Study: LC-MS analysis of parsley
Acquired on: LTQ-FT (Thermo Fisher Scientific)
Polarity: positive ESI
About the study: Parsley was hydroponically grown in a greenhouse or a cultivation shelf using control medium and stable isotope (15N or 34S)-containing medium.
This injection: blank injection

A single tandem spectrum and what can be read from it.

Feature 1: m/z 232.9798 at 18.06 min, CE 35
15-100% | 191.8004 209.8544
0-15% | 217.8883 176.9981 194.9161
Reads as inorganic or metal-containing ion. (p = 0.80)
